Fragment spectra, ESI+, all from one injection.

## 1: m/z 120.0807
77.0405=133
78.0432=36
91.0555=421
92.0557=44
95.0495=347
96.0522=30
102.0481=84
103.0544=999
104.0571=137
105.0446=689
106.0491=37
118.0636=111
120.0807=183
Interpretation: Precursor loses NH3 to 103.0544. The ion is C8H10N+. A better scan would help confirm this. RT 30 s.

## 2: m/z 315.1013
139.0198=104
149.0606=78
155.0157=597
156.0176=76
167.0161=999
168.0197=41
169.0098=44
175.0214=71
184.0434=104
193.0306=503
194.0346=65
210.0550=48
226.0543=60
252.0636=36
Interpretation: Assigned ions: 184.0434 C8H10NO2S+, 167.0161 C8H7O2S+, 155.0157 C7H7O2S+, 149.0606 C9H9O2+. Best ion formula, uncertain: C13H19N2O5S+. Confidence 0.60. RT 39 s.
Possible structures for C13H18N2O5S [M+H]+ (probability): CC(=O)NCCc1cc(O)c(O)c(SCC(N)C(=O)O)c1 (in silico) (15%); not listed (85%)

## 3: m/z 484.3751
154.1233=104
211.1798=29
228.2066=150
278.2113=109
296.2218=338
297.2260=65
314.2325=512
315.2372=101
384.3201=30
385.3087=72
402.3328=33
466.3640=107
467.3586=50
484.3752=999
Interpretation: Precursor loses H2O to 466.3640. Small ions: 154.1233 C9H16NO+. Candidate ion formulas, none certain: C26H50N3O5+ (score 0.42, explains 71%). RT 252 s.

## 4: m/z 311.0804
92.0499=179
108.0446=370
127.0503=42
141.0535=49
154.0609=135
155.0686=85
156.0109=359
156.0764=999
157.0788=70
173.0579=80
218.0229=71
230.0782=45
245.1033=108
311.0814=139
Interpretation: Main product ions: 156.0764 C6H10N3O2+, 156.0109 C6H6NO2S+, 108.0446 C6H6NO+. Likely Sulfadimethoxine, COc1cc(NS(=O)(=O)c2ccc(N)cc2)nc(OC)n1 (C12H14N4O4S, [M+H]+). Class: Benzene and substituted derivatives. Confidence 0.79. RT 263 s.
Possible structures for C12H14N4O4S [M+H]+ (probability): Sulfadimethoxine, COc1cc(NS(=O)(=O)c2ccc(N)cc2)nc(OC)n1 (79%); sulphamoprine, COc1cc(OC)nc(NS(=O)(=O)c2ccc(N)cc2)n1 (9%); Sulfadoxine, COc1ncnc(NS(=O)(=O)c2ccc(N)cc2)c1OC (5%); not listed (7%)

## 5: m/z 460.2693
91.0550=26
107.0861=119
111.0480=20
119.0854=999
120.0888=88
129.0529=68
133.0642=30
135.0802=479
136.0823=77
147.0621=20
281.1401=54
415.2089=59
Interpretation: Small ions: 119.0854 C9H11+, 107.0861 C8H11+. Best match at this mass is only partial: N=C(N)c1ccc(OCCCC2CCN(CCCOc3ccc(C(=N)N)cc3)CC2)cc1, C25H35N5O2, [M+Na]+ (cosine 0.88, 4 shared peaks). RT 376 s.

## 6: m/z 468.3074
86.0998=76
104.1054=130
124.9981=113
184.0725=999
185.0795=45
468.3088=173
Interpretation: The ion is C22H47NO7P+. Class: Glycerophospholipids. A better scan would help confirm this. Confidence 0.98. RT 386 s.

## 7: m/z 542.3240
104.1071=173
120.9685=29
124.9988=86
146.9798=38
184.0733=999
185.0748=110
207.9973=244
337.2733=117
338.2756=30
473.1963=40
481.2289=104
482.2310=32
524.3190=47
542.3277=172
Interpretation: Assigned ions: 337.2733 C21H37O3+, 184.0733 C5H15NO4P+, 104.1071 C5H14NO+. Likely the lipid LPC 20:5 (C28H48NO7P, [M+H]+). Confidence 0.79. RT 392 s.

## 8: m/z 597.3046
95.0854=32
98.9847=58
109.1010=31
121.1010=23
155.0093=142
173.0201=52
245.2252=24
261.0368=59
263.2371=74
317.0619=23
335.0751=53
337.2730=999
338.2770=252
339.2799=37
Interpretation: Peaks explained: 337.2730 C21H37O3+, 263.2371 C18H31O+, 261.0368 C6H14O9P+. A weak lead: LPI 18:2, C27H49O12P, [M+H]+. Confidence 0.67. RT 395 s.

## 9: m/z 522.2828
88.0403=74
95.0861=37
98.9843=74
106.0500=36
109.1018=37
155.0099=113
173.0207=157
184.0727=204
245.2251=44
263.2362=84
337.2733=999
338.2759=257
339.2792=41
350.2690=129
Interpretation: Likely the lipid LPS 18:2 (C24H44NO9P, [M+H]+). Confidence 0.72. RT 400 s.

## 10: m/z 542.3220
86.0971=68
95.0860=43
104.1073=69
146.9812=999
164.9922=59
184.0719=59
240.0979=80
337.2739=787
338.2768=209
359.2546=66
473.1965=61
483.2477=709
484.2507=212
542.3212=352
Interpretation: Precursor loses C3H9N to 483.2477. Assigned ions: 483.2477 C23H41NaO7P+, 337.2739 C21H37O3+, 146.9812 C2H5NaO4P+, 104.1073 C5H14NO+. Ion C26H50NNaO7P+, likely [M+Na]+ of C26H50NO7P; structure open. Class: Glycerophospholipids. Confidence 0.99. RT 402 s.

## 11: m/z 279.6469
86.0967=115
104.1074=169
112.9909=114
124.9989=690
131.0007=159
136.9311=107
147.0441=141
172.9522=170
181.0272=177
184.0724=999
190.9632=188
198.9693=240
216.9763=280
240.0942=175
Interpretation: Unknown. RT 404 s.

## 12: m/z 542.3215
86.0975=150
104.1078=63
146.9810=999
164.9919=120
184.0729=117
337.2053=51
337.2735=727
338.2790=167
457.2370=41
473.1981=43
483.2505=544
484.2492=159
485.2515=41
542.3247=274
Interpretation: Fragment formulas: 483.2505 C23H41NaO7P+, 337.2735 C21H37O3+, 146.9810 C2H5NaO4P+. Ion C26H50NNaO7P+, likely [M+Na]+ of C26H50NO7P; structure open. Class: Glycerophospholipids. Confidence 0.99. RT 404 s.

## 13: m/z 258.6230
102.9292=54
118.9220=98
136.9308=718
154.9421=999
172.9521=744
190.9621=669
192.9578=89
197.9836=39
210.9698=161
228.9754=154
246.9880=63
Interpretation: Reads as inorganic or metal-containing ion. Confidence 0.80. RT 407 s.

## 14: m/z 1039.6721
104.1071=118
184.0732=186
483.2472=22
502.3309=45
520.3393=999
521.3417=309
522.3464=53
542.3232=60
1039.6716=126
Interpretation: Best ion formula, uncertain: C52H101N2O14P2+. Much of the strong signal is not assigned to this ion. RT 410 s.

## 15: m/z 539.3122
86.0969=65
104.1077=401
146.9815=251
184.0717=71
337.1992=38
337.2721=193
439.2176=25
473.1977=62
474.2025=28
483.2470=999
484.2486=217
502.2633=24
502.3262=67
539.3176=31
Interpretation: Small ions: 104.1077 C5H14NO+, 86.0969 C5H12N+. Commonly read as 104.1077 (choline), though other structures fit. RT 411 s.

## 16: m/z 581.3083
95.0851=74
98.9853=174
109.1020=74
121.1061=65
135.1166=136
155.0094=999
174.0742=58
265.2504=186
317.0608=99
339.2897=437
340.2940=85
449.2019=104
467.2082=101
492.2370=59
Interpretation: Best ion formula, uncertain: C27H50O11P+. Another ion of the same compound would help confirm this. RT 417 s.

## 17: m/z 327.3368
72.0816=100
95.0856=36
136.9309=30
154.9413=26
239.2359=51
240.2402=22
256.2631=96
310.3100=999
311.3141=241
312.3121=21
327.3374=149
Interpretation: Precursor loses NH3 to 310.3100. Peaks explained: 310.3100 C20H40NO+, 72.0816 C4H10N+. Ion C20H43N2O+, likely [M+H]+ of C20H42N2O; structure open. Class: Fatty Acyls. Confidence 0.99. RT 418 s.
Possible structures for C20H42N2O [M+H]+ (probability): palmitoylputrescine, CCCCCCCCCCCCCCCC(=O)NCCCCN (30%); N-(2-aminoethyl)octadecanamide, CCCCCCCCCCCCCCCCCC(=O)NCCN (4%); not listed (66%)

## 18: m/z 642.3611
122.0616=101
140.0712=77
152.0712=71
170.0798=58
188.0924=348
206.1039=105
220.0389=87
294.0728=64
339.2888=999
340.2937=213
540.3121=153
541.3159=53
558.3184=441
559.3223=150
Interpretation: Small ions: 152.0712 C8H10NO2+, 140.0712 C7H10NO2+. RT 420 s.

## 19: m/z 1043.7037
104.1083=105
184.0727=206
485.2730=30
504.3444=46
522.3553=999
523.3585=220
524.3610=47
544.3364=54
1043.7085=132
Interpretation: Fragment formulas: 504.3444 C26H51NO6P+, 184.0727 C5H15NO4P+. The ion is C52H105N2O14P2+. Much of the strong signal is not assigned to this ion. RT 433 s.

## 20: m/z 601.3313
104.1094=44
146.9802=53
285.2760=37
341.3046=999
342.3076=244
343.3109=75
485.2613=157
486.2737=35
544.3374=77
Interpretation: Likely the lipid LPI 18:0 (C27H53O12P, [M+H]+). Confidence 0.77. RT 434 s.

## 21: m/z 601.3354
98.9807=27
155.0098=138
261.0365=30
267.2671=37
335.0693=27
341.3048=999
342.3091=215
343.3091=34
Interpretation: Fragments: 341.3048 C21H41O3+, 155.0098 C3H8O5P+. Likely the lipid LPI 18:0 (C27H53O12P, [M+H]+). Confidence 0.78. RT 444 s.

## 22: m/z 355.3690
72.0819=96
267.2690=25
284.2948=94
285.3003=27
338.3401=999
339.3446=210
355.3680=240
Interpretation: Ion C22H47N2O+, likely [M+H]+ of C22H46N2O; structure open. RT 455 s.

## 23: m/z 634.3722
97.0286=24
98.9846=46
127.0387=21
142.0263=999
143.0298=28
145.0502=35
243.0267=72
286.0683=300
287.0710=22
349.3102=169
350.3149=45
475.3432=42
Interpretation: Candidate ion formulas, none certain: C36H53NNaO7+ (score 0.13, explains 96%). RT 472 s.

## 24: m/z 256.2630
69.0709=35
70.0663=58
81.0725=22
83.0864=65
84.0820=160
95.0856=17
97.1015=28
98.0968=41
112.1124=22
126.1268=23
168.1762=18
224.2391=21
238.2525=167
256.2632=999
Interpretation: Precursor loses H2O to 238.2525. Ion C16H34NO+, likely [M+H]+ of C16H33NO; structure open. A better scan would help confirm this. Confidence 0.71. RT 550 s.
Possible structures for C16H33NO [M+H]+ (probability): 1-piperidin-2-ylundecan-1-ol, CCCCCCCCCCC(O)C1CCCCN1 (11%); 1-decyl-1-oxidoazepan-1-ium, CCCCCCCCCC[N+]1([O-])CCCCCC1 (4%); 3,3-dimethyl-4-nonylpiperidin-4-ol, CCCCCCCCCC1(O)CCNCC1(C)C (3%); not listed (82%)

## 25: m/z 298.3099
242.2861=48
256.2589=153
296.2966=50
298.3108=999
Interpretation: The ion is C19H40NO+. A better scan would help confirm this. RT 552 s.

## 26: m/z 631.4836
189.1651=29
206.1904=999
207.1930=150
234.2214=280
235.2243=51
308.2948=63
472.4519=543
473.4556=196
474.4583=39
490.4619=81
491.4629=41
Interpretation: Main product ions: 472.4519 C32H58NO+, 234.2214 C16H28N+, 206.1904 C14H24N+. Likely the lipid PE-Cer 32:2;O2 (C34H67N2O6P, [M+H]+). Confidence 0.82. RT 558 s.

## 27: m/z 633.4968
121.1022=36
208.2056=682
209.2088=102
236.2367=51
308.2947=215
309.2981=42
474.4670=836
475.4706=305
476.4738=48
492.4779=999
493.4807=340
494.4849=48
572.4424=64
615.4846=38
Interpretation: Precursor loses C2H8NO4P to 492.4779. Fragment formulas: 492.4779 C32H62NO2+, 474.4670 C32H60NO+. Likely the lipid PE-Cer 32:1;O2 (C34H69N2O6P, [M+H]+). Confidence 0.72. RT 570 s.

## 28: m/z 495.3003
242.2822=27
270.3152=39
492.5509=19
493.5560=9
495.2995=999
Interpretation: The ion is C29H45NaO3P+. Another ion of the same compound would help confirm this. RT 588 s.

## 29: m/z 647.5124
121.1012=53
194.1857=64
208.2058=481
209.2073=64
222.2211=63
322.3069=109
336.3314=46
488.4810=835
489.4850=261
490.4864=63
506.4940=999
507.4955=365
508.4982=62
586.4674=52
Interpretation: Precursor loses C2H8NO4P to 506.4940. Peaks explained: 506.4940 C33H64NO2+, 488.4810 C33H62NO+. A weak lead: PE-Cer 33:1;O2, C35H71N2O6P, [M+H]+. Confidence 0.66. RT 598 s.

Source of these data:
Source given for the study: food metagenome
Instrument: maXis
Preparation in this study: Global FoodOmics ethanol extraction; C18 reversed-phase UHPLC; Bruker maXis Impact QTOF, positive polarity data-dependent LC-MS/MS.
Material: wax worm (center piece)
Extract: ethanol
Setting: food
Food type: Worm
Method: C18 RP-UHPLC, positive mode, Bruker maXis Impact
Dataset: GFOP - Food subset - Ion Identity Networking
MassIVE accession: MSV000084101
